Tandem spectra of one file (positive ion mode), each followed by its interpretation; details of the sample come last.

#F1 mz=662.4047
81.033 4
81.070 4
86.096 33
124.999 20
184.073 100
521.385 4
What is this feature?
Ion formula probably C33H61NO10P+. RT = 3.5 min.
Assigned peaks: 81.033 C5H5O+ | 81.070 C6H9+ | 86.096 C5H12N+ | 521.385 C31H53O6+ (loss of C2H8NO4P)

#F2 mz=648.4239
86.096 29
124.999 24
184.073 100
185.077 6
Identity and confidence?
Ion formula probably C33H63NO9P+. RT = 3.5 min.
Assigned peaks: 86.096 C5H12N+

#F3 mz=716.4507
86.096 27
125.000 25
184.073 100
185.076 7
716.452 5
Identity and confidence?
Ion formula probably C35H68NNaO10P+. Another ion of the same compound would help confirm this. RT = 3.5 min.
Assigned peaks: 86.096 C5H12N+ | 716.452 C35H68NNaO10P+ (precursor)

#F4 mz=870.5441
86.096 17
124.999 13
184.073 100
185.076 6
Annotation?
Ion formula probably C46H81NO12P+. RT = 3.5 min.
Assigned peaks: 86.096 C5H12N+
Possible structures (probability): CCCCCC(O)C=CC1C(=O)CC(O)C1CCCCCCC(=O)OC(COC(=O)CCCCCCCCc1oc(CCC)c(C)c1C)COP(=O)(O)OCC[N+](C)(C)C as [M+H]+ 0.15 | CCCCCC(O)C=CC1C(=O)CC(O)C1CCCCCCC(=O)OCC(COP(=O)(O)OCC[N+](C)(C)C)OC(=O)CCCCCCCCc1oc(CCC)c(C)c1C as [M+H]+ 0.08 | CCC=CCC(C=CC1C2CC(OO2)C1CC=CCCCC(=O)OC(COC(=O)CCCCCCCC=CCCCCCCCC)COP(=O)([O-])OCC[N+](C)(C)C)OO as [M+H]+ 0.03 | none of these 0.74

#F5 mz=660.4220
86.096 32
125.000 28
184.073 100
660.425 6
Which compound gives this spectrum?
Tentatively the lipid PC 26:2;O2 (C34H64NO10P, [M+H-H2O]+). RT = 3.6 min.
Assigned peaks: 86.096 C5H12N+ | 660.425 C34H63NO9P+ (precursor)

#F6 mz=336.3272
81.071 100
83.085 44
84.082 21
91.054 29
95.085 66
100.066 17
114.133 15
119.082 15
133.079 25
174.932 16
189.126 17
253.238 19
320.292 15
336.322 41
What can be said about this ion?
Ion formula probably C22H42NO+. RT = 3.6 min.
Assigned peaks: 81.071 C6H9+ | 83.085 C6H11+ | 91.054 C7H7+ | 95.085 C7H11+ | 320.292 C21H38NO+ (loss of CH4) | 336.322 C22H42NO+ (precursor)

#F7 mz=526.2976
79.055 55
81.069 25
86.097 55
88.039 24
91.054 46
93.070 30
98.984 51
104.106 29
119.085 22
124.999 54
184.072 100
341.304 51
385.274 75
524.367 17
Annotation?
Ion formula probably C27H45NO7P+. RT = 3.6 min.
Assigned peaks: 79.055 C6H7+ | 81.069 C6H9+ | 86.097 C5H12N+ | 88.039 C3H6NO2+ | 91.054 C7H7+ | 93.070 C7H9+ | 98.984 H4O4P+ | 104.106 C5H14NO+ | 119.085 C9H11+ | 341.304 C21H41O3+ (loss of C6H4NO4P) | 385.274 C25H37O3+ (loss of C2H8NO4P)

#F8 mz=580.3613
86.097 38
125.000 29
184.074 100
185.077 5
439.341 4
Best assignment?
C28H55NO9P+; most likely C28H54NO9P as [M+H]+. No structure assigned. RT = 3.6 min.
Assigned peaks: 86.097 C5H12N+ | 439.341 C26H47O5+ (loss of C2H8NO4P)

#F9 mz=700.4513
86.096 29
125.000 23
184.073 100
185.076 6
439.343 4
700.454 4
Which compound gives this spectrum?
Ion formula probably C35H68NNaO9P+. Another ion of the same compound would help confirm this. RT = 3.6 min.
Assigned peaks: 86.096 C5H12N+ | 439.343 C26H47O5+ | 700.454 C35H68NNaO9P+ (precursor)

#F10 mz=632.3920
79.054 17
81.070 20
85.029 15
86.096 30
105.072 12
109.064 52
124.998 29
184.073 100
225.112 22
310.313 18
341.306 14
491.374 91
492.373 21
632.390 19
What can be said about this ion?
Ion formula probably C32H59NO9P+. RT = 3.6 min.
Assigned peaks: 79.054 C6H7+ | 81.070 C6H9+ | 85.029 C4H5O2+ | 86.096 C5H12N+ | 109.064 C7H9O+ | 225.112 C12H17O4+ | 341.306 C21H41O3+ | 491.374 C30H51O5+ (loss of C2H8NO4P) | 632.390 C32H59NO9P+ (precursor)

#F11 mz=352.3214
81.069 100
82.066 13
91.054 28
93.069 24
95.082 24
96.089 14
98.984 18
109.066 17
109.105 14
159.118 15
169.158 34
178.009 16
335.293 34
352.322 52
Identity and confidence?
Ion formula probably C22H42NO2+. RT = 3.7 min.
Assigned peaks: 81.069 C6H9+ | 82.066 C5H8N+ | 91.054 C7H7+ | 93.069 C7H9+ | 109.066 C7H9O+ | 169.158 C11H21O+ (loss of C11H21NO) | 335.293 C22H39O2+ (loss of NH3) | 352.322 C22H42NO2+ (precursor)

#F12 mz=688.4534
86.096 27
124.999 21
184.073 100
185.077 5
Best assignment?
Ion formula probably C36H67NO9P+. Likely class: Glycerophospholipids. RT = 3.7 min.
Assigned peaks: 86.096 C5H12N+

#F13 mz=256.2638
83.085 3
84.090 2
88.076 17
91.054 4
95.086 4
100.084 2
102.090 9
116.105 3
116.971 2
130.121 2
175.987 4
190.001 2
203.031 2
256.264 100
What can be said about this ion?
C16H34NO+; most likely C16H33NO as [M+H]+. No structure assigned. RT = 3.7 min

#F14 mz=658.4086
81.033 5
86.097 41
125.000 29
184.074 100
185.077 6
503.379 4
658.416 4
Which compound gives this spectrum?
Ion formula probably C32H62NNaO9P+. Another ion of the same compound would help confirm this. RT = 3.7 min.
Assigned peaks: 81.033 C5H5O+ | 86.097 C5H12N+

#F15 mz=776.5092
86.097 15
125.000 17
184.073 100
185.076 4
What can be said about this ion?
Ion formula probably C40H75NO11P+. RT = 3.7 min.
Assigned peaks: 86.097 C5H12N+
Possible structures for C40H74NO11P [M+H]+ (probability): CCCCCCCCCCCCCC(=O)OCC(COP(=O)([O-])OCC[N+](C)(C)C)OC(=O)CC=CCC1C(O)CC(O)C1C=CC(O)CCCCC 0.07 | CCCCCCCCCCCCCC(=O)OC(COC(=O)CC=CCC1C(O)CC(O)C1C=CC(O)CCCCC)COP(=O)([O-])OCC[N+](C)(C)C 0.05 | none of these 0.88

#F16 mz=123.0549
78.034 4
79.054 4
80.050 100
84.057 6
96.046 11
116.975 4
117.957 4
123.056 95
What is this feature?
[M+H]+ of C6H6N2O, probably Nicotinamide, NC(=O)c1cccnc1. Likely class: Pyridines and derivatives. RT = 3.8 min.
Assigned peaks: 78.034 C5H4N+ (loss of CH3NO) | 80.050 C5H6N+ (loss of HNCO) | 96.046 C5H6NO+ (loss of HCN) | 123.056 C6H7N2O+ (precursor)
Possible structures for C6H6N2O [M+H]+ (probability): Nicotinamide, NC(=O)c1cccnc1 0.86 | none of these 0.14

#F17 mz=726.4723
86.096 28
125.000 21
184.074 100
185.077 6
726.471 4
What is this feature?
Ion formula probably C39H69NO9P+. Another ion of the same compound would help confirm this. RT = 3.8 min.
Assigned peaks: 86.096 C5H12N+ | 726.471 C39H69NO9P+ (precursor)

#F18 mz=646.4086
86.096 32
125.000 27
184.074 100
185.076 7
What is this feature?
Ion formula probably C33H61NO9P+. RT = 3.8 min.
Assigned peaks: 86.096 C5H12N+

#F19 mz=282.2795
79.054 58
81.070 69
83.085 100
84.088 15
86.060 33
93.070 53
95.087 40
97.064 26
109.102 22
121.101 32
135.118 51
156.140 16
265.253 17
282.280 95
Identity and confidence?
Composition C18H36NO+; not identified further. RT = 3.8 min.
Assigned peaks: 79.054 C6H7+ | 81.070 C6H9+ | 83.085 C6H11+ (loss of C12H25NO) | 86.060 C4H8NO+ (loss of C14H28) | 93.070 C7H9+ (loss of C11H27NO) | 97.064 C6H9O+ (loss of C12H27N) | 109.102 C8H13+ (loss of C10H23NO) | 121.101 C9H13+ (loss of C9H23NO) | 265.253 C18H33O+ (loss of NH3) | 282.280 C18H36NO+ (precursor)

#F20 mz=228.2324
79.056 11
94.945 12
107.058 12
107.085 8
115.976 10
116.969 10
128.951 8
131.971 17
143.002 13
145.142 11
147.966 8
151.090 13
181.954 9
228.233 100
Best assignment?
Ion formula probably C14H30NO+. A better scan would help confirm this. RT = 3.8 min

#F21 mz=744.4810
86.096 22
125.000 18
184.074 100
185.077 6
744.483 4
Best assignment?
Probably PS 33:3, C39H70NO10P, as [M+H]+. RT = 3.9 min.
Assigned peaks: 86.096 C5H12N+ | 744.483 C39H71NO10P+ (precursor)

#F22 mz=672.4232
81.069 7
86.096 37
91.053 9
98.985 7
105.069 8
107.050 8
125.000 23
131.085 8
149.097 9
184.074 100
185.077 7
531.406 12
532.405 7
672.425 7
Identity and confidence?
Ion formula probably C35H63NO9P+. RT = 3.9 min.
Assigned peaks: 81.069 C6H9+ | 86.096 C5H12N+ | 91.053 C7H7+ | 98.985 H4O4P+ | 105.069 C8H9+ | 107.050 C7H7O+ | 131.085 C10H11+ | 149.097 C10H13O+ | 531.406 C33H55O5+ (loss of C2H8NO4P) | 672.425 C35H63NO9P+ (precursor)

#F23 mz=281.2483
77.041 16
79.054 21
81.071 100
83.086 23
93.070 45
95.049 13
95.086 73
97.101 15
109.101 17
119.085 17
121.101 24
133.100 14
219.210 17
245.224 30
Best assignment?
Tentatively the lipid FA 18:2 (C18H32O2, [M+H]+). RT = 3.9 min.
Assigned peaks: 79.054 C6H7+ | 81.071 C6H9+ | 83.086 C6H11+ (loss of C12H22O2) | 93.070 C7H9+ (loss of C11H24O2) | 95.049 C6H7O+ (loss of C12H26O) | 95.086 C7H11+ (loss of C11H22O2) | 97.101 C7H13+ (loss of C11H20O2) | 109.101 C8H13+ (loss of C10H20O2) | 119.085 C9H11+ (loss of C9H22O2) | 121.101 C9H13+ (loss of C9H20O2) | 219.210 C16H27+ (loss of C2H6O2) | 245.224 C18H29+ (loss of 2 H2O)

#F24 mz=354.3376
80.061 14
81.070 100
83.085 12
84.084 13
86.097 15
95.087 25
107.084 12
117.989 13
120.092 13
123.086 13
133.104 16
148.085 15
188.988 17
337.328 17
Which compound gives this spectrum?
Ion formula probably C22H44NO2+. RT = 3.9 min

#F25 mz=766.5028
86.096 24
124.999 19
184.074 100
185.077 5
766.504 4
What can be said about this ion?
Tentatively the lipid PC 34:6;O (C42H72NO9P, [M+H]+). RT = 4.1 min.
Assigned peaks: 86.096 C5H12N+ | 766.504 C42H73NO9P+ (precursor)

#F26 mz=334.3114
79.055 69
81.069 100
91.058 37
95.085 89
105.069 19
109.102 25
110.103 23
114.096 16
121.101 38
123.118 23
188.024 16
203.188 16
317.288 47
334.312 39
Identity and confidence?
Ion formula probably C22H40NO+. RT = 4.1 min.
Assigned peaks: 79.055 C6H7+ | 81.069 C6H9+ | 95.085 C7H11+ | 105.069 C8H9+ | 109.102 C8H13+ | 121.101 C9H13+ | 123.118 C9H15+ | 334.312 C22H40NO+ (precursor)

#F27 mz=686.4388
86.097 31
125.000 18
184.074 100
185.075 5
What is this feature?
Ion formula probably C36H65NO9P+. RT = 4.1 min.
Assigned peaks: 86.097 C5H12N+

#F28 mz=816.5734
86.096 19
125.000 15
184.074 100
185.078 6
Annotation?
Ion formula probably C44H83NO10P+. RT = 4.3 min.
Assigned peaks: 86.096 C5H12N+

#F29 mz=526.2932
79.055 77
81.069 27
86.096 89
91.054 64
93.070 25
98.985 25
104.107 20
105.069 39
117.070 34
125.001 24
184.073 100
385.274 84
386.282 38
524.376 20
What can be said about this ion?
Ion formula probably C27H45NO7P+. RT = 4.3 min.
Assigned peaks: 79.055 C6H7+ | 81.069 C6H9+ | 86.096 C5H12N+ | 91.054 C7H7+ | 93.070 C7H9+ | 98.985 H4O4P+ | 104.107 C5H14NO+ | 105.069 C8H9+ | 117.070 C9H9+ | 385.274 C25H37O3+ (loss of C2H8NO4P) | 386.282 C21H41NO3P+ (loss of C6H4O4)

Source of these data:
Organism or sample type: Mus musculus
Instrument: maXis
Health: uninfected control
Material: heart tissue
Data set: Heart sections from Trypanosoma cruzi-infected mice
